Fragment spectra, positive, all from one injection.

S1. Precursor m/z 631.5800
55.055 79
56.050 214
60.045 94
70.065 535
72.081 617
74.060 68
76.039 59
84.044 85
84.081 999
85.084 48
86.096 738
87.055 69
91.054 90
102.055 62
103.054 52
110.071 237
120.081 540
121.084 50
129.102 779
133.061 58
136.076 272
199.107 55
By mass alone: 129.102 C6H13N2O+, 120.081 C8H10N+, 86.096 C5H12N+, 84.081 C5H10N+, 72.081 C4H10N+. Possible markers: 120.081 (phenylalanine immonium), 86.096 (leucine or isoleucine immonium), 84.081 (lysine or pipecolate immonium). Candidate ion formulas, none certain: C37H79N2O3S+, score 0.19. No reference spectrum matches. Retention 4.2 min.

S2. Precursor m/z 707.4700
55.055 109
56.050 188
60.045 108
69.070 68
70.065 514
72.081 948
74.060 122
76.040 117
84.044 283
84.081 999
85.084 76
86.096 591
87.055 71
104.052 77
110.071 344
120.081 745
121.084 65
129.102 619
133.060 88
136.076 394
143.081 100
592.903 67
Best ion formula, uncertain: C36H63N6O8+. Retention 4.2 min.

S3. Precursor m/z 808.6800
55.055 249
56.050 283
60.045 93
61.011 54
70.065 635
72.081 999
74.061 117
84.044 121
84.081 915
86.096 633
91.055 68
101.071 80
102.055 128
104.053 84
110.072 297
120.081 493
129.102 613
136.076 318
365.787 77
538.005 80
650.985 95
By mass alone: 129.102 C6H13N2O+, 86.096 C5H12N+, 84.081 C5H10N+, 72.081 C4H10N+, 70.065 C4H8N+. Possible markers: 86.096 (leucine or isoleucine immonium), 84.081 (lysine or pipecolate immonium), 70.065 (proline immonium). Formula: undetermined. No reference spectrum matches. Retention 4.2 min.

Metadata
Source: Mus musculus
Mass spectrometer: Q Exactive
Study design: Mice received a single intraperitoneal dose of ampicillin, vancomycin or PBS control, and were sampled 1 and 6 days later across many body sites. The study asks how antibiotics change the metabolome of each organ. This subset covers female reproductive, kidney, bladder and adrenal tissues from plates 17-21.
Material: vagina
Method: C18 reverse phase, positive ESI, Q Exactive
Sex: female
Extract: methanol-water (1:1)
Study: ABX 3D Mouse Plates 17-21
Keywords: Antibiotics, mouse models
